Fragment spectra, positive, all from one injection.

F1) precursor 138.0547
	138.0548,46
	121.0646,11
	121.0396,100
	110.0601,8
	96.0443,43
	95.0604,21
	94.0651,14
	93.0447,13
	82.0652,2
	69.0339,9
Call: Ion formula probably C7H8NO2+. May be an in-source fragment. Retention time: 0.3 min.

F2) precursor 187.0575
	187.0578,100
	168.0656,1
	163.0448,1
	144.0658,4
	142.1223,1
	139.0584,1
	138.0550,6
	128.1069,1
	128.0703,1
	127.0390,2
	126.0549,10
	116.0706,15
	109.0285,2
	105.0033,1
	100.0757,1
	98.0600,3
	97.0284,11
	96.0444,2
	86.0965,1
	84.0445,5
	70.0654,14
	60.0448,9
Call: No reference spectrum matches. No formula scored well. Low-mass fragments fit 96.0444 C5H6NO+, 84.0445 C4H6NO+. Often a marker: 84.0445 (glutamate or glutamine fragment); isomers are possible. Retention time: 0.3 min.

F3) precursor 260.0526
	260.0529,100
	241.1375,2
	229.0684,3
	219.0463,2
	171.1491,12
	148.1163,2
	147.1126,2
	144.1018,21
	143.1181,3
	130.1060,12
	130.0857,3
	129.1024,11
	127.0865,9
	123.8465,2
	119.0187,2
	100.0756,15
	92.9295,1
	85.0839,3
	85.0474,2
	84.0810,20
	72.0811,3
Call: Likely inorganic or metal-containing ion. A better scan would help confirm this. Retention time: 0.3 min.

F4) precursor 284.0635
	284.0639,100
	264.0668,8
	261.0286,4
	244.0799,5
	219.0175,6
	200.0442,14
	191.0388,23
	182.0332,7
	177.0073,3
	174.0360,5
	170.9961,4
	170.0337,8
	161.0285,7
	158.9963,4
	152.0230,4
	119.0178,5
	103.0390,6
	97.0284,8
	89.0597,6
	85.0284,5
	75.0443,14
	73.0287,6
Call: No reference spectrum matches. No formula scored well. Low-mass fragments fit 97.0284 C5H5O2+, 89.0597 C4H9O2+, 75.0443 C3H7O2+. Often a marker: 89.0597 (polyethylene glycol unit); isomers are possible. Retention time: 0.3 min.

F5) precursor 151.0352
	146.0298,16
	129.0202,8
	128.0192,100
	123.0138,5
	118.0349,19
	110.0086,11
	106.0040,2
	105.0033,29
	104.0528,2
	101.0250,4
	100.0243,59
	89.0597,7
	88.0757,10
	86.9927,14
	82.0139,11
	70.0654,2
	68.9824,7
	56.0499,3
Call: Reads as magnesium adduct ion (MgC5H7N2O2+). Retention time: 0.3 min.

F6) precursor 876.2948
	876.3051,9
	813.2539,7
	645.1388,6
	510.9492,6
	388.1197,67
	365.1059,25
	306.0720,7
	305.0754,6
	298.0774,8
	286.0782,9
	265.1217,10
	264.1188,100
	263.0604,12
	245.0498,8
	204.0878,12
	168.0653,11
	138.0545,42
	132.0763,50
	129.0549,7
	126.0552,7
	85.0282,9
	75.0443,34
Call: C32H55NNaO25+; most likely C32H55NO25 as [M+Na]+. No structure assigned. Retention time: 0.3 min.
Ranked candidates for C32H55NO25 [M+Na]+: CC(=O)NC1C(OC2C(O)C(CO)OC(OC3C(CO)OC(O)C(O)C3O)C2O)OC(CO)C(OC2OC(C)C(O)C(O)C2O)C1OC1OC(CO)C(O)C(O)C1O, p=8%; CC(=O)NC1C(OC2C(O)C(CO)OC(OC(C(O)CO)C(O)C(O)C=O)C2O)OC(CO)C(OC2OC(CO)C(O)C(O)C2OC2OC(C)C(O)C(O)C2O)C1O, p=6%; CC(=O)NC1C(OC2C(CO)OC(OC3C(CO)OC(O)C(O)C3OC3OC(C)C(O)C(O)C3O)C(O)C2O)OC(CO)C(OC2OC(CO)C(O)C(O)C2O)C1O, p=5%; CC(=O)NC1C(OC2C(CO)OC(OC3C(CO)OC(O)C(O)C3O)C(O)C2O)OC(CO)C(OC2OC(CO)C(O)C(O)C2OC2OC(C)C(O)C(O)C2O)C1O, p=4%; CC(=O)NC1C(OC2C(O)C(CO)OC(OC(C(O)CO)C(OC3OC(C)C(O)C(O)C3O)C(O)C=O)C2O)OC(CO)C(OC2OC(CO)C(O)C(O)C2O)C1O, p=3%; something else, p=74%

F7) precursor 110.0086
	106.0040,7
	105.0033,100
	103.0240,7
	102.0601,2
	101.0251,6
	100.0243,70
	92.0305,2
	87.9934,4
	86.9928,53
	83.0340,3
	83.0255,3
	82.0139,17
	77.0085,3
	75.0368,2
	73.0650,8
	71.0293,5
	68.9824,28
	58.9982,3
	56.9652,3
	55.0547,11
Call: Reads as magnesium adduct ion (MgC3H4NO2+). Retention time: 0.3 min.

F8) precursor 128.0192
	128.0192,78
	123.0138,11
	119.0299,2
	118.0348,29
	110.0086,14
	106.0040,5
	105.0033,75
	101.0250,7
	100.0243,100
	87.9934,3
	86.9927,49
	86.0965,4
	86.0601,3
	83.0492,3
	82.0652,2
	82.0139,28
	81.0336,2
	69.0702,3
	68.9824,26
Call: Reads as magnesium adduct ion (MgC3H6NO3+). Retention time: 0.3 min.

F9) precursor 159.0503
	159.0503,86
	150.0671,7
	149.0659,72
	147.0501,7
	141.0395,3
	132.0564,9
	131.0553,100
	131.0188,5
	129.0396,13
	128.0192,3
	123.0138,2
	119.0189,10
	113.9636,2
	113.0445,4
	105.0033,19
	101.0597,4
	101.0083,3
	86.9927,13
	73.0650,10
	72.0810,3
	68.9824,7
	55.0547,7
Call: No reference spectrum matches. No formula scored well. Losses from the precursor: CO to 131.0553, CH2O to 129.0396. Retention time: 0.3 min.

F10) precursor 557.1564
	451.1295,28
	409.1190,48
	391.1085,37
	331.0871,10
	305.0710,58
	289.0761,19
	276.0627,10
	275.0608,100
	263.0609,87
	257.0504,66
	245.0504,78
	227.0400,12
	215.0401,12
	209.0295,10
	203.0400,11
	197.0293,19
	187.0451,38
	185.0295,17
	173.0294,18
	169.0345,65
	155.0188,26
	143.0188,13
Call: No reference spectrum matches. Tentative formulas, best first: C18H29N4O16+ (100% of fragment height). Retention time: 0.3 min.

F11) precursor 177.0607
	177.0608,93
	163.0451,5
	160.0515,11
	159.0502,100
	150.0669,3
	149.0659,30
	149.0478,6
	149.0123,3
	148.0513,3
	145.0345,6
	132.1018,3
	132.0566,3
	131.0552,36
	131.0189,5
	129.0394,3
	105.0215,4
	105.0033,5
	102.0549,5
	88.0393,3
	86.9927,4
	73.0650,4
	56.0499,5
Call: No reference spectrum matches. No formula scored well. Losses from the precursor: H2O to 159.0502, CO to 149.0659, CH2O2 to 131.0552. Retention time: 0.3 min.

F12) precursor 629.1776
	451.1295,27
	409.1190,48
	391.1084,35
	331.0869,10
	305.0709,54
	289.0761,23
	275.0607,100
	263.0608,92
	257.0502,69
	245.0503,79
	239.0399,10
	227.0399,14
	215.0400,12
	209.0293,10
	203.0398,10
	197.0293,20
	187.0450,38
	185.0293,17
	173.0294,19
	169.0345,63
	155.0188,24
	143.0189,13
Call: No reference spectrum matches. Tentative formulas, best first: C21H33N4O18+ (100% of fragment height); C31H34O12P+ (100% of fragment height). Losses from the precursor: C12H20O10 to 305.0709. Retention time: 0.4 min.

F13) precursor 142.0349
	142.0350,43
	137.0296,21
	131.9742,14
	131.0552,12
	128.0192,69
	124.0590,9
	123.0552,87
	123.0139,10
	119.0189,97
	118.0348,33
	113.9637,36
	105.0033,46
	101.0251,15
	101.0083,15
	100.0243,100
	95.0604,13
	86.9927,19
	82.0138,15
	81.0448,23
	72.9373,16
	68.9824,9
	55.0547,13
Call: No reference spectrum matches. No formula scored well. Losses from the precursor: C2H2O to 100.0243, C2H4O2 to 82.0138. Retention time: 0.4 min.

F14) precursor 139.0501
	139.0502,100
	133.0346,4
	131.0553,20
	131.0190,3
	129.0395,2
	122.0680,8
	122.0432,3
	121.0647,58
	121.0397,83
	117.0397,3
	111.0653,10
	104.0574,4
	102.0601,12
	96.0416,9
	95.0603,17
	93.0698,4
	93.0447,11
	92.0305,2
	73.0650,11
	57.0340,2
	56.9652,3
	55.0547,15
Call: Tentatively Urocanic acid, O=C(O)C=Cc1cnc[nH]1 (C6H6N2O2, [M+H]+). A better scan would help confirm this. Retention time: 0.4 min.
Ranked candidates for C6H6N2O2 [M+H]+: Urocanic acid, O=C(O)C=Cc1cnc[nH]1, p=59%; something else, p=41%

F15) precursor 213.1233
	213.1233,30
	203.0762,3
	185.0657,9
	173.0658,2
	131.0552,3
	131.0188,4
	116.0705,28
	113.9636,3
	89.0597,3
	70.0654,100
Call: Likely Pro-Pro, O=C(O)C1CCCN1C(=O)C1CCCN1 or a close isomer (C10H16N2O3, [M+H]+). Class: Carboxylic acids and derivatives. A better scan would help confirm this. Retention time: 0.4 min.
Ranked candidates for C10H16N2O3 [M+H]+: Pro-Pro, O=C(O)C1CCCN1C(=O)C1CCCN1, p=72%; something else, p=28%

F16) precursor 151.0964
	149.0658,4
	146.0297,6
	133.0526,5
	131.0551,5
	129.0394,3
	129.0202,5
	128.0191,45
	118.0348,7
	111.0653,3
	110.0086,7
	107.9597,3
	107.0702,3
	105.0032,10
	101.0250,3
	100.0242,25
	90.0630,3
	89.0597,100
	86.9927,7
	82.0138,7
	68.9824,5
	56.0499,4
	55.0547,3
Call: Likely Triethylene glycol, OCCOCCOCCO (C6H14O4, [M+H]+). Class: Organooxygen compounds. Retention time: 0.4 min.
Ranked candidates for C6H14O4 [M+H]+: Triethylene glycol, OCCOCCOCCO, p=78%; something else, p=22%

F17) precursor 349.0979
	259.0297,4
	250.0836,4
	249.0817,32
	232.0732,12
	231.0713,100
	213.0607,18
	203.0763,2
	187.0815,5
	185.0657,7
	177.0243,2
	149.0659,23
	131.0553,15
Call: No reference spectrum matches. Tentative formulas, best first: C13H22N2O5PS+ (72% of fragment height). Retention time: 0.4 min.

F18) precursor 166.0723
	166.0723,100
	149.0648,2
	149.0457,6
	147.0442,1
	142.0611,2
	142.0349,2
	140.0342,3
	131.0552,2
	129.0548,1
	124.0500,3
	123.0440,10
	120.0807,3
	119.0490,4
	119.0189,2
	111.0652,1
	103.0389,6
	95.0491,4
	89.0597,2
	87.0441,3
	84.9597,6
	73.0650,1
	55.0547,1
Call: C6H8N5O+; most likely C6H7N5O as [M+H]+. No structure assigned. Retention time: 0.4 min.

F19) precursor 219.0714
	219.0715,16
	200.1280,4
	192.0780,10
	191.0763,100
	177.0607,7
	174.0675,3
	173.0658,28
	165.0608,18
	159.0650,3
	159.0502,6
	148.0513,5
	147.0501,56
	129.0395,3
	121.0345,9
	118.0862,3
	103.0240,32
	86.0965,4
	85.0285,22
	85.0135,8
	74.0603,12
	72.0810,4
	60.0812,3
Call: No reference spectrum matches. No formula scored well. Losses from the precursor: CO to 191.0763, CH2O2 to 173.0658. Retention time: 0.4 min.

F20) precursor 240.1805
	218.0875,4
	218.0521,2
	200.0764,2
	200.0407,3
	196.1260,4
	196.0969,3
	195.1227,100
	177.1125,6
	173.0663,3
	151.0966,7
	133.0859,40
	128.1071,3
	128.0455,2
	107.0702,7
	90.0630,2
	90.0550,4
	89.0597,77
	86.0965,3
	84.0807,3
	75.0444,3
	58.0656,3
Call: Likely 3,6,9,12-Tetraoxatetradecan-1-ol, CCOCCOCCOCCOCCO (C10H22O5, [M+NH4]+). Class: Organooxygen compounds. Retention time: 0.4 min.
Ranked candidates for C10H22O5 [M+NH4]+: 3,6,9,12-Tetraoxatetradecan-1-ol, CCOCCOCCOCCOCCO, p=71%; something else, p=29%

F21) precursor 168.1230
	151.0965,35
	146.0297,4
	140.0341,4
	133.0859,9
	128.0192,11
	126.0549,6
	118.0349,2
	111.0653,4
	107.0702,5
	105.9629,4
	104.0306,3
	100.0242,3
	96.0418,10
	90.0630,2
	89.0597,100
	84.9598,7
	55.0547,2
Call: Tentatively Triethylene glycol, OCCOCCOCCO (C6H14O4, [M+NH4]+). Class: Organooxygen compounds. Retention time: 0.4 min.
Ranked candidates for C6H14O4 [M+NH4]+: Triethylene glycol, OCCOCCOCCO, p=69%; 1-[1-(1-hydroxyethoxy)ethoxy]ethanol, CC(O)OC(C)OC(C)O, p=4%; something else, p=27%

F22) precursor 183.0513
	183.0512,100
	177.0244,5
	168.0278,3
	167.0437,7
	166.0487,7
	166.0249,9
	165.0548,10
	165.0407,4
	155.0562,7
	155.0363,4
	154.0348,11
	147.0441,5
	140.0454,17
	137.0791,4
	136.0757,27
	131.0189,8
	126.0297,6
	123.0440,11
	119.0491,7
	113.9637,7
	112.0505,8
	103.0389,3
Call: C6H7N4O3+; most likely C6H6N4O3 as [M+H]+. No structure assigned. Retention time: 0.4 min.

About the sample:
Source: Homo sapiens
Acquired on: Q Exactive
Study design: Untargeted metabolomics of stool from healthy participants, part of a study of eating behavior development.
Material: stool
Method: C18 RP-UHPLC, Q Exactive, positive mode
Clinical group: healthy
Extract: ethanol-water (9:1)
Dataset: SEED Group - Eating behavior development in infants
